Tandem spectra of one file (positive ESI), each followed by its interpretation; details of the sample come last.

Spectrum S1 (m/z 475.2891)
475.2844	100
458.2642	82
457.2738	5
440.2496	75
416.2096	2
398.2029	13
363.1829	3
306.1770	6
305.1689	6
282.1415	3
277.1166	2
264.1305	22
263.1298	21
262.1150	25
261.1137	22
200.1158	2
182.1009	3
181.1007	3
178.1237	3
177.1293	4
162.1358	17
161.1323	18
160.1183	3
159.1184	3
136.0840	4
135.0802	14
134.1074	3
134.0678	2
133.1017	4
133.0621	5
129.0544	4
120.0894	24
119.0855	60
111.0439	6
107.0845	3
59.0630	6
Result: Mass differences fit NH3 to 458.2642, H2O + NH3 to 440.2496. Low-mass fragments fit 161.1323 C12H17+, 119.0855 C9H11+. Formula candidates: C23H40N4NaO5+ (score 0.21, explains 89%). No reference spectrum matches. RT 58 s.

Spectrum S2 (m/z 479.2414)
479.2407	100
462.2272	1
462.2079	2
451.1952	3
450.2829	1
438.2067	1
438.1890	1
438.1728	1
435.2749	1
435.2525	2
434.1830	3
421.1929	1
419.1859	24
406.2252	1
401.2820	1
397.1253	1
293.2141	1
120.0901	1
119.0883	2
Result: Tentative composition C27H36NaO6+. This scan alone may not settle the call. Estimated probability 0.83. RT 58 s.
Peak formulas, by exact mass: 479.2407 C27H36NaO6+ precursor | 435.2525 C26H36NaO4+ (CO2 lost) | 419.1859 C24H28NaO5+ (C3H8O lost)

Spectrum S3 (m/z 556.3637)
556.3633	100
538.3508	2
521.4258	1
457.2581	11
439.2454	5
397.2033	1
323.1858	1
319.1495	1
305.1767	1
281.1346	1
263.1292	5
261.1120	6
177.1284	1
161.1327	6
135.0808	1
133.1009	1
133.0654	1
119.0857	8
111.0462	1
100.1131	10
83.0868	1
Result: Mass differences fit H2O to 538.3508. Formula candidates: C33H50NO6+ (score 0.74, explains 86%); C26H55NO9P+ (score 0.23, explains 88%). Assuming C33H50NO6+: assigned ions: 538.3508 C33H48NO5+, 457.2581 C27H37O6+, 439.2454 C27H35O5+, 397.2033 C24H29O5+, 323.1858 C18H27O5+, 263.1292 C15H19O4+, 261.1120 C15H17O4+, 177.1284 C12H17O+, 161.1327 C12H17+, 135.0808 C9H11O+, 133.1009 C10H13+, 133.0654 C9H9O+, 119.0857 C9H11+, 100.1131 C6H14N+. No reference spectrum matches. RT 58 s.

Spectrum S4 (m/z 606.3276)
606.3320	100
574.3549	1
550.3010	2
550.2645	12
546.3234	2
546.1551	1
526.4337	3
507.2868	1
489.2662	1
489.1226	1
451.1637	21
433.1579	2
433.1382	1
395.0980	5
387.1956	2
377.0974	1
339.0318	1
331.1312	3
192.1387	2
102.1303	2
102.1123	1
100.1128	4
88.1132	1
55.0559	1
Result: Mass differences fit C4H8 to 550.2645. Low-mass fragments fit 100.1128 C6H14N+. No formula scored well. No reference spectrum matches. RT 58 s.

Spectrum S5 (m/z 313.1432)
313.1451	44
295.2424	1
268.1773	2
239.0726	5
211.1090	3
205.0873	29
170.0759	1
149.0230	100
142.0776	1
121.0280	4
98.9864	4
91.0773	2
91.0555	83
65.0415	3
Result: Likely Benzyl butyl phthalate, CCCCOC(=O)c1ccccc1C(=O)OCc1ccccc1 or a close isomer (C19H20O4, [M+H]+). Class: Benzene and substituted derivatives. This scan alone may not settle the call. Estimated probability 0.83. RT 59 s.
Peak formulas, by exact mass: 313.1451 C19H21O4+ precursor | 205.0873 C12H13O3+ (C7H8O lost) | 149.0230 C8H5O3+ (C11H16O lost) | 121.0280 C7H5O2+ (C12H16O2 lost)
Structure candidates for C19H20O4 [M+H]+, most likely first: Benzyl butyl phthalate, CCCCOC(=O)c1ccccc1C(=O)OCc1ccccc1 (0.83) | not listed (0.17)

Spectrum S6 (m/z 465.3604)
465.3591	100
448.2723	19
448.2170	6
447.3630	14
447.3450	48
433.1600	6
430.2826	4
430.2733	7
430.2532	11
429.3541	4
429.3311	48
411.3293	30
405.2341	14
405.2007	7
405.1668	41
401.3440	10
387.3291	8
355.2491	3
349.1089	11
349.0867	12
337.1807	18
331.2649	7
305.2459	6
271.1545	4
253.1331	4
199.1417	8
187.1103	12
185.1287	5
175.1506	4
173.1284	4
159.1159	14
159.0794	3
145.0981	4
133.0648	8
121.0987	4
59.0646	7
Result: Tentative composition C28H49O5+. This scan alone may not settle the call. RT 59 s.

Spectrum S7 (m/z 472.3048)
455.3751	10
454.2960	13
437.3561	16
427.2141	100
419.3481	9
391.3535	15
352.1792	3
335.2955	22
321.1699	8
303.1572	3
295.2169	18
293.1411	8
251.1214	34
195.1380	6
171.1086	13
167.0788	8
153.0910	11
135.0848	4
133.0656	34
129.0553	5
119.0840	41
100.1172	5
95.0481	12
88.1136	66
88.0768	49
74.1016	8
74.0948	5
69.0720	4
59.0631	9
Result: Mass differences fit H2O to 454.2960. Low-mass fragments fit 129.0553 C6H9O3+, 88.0768 C4H10NO+. No formula scored well. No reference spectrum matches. RT 60 s.

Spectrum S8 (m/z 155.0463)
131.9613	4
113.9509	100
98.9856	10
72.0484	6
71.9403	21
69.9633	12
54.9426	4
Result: Reads as inorganic or metal-containing ion. Estimated probability 0.80. RT 61 s.

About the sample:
Run type: pooled QC
Method: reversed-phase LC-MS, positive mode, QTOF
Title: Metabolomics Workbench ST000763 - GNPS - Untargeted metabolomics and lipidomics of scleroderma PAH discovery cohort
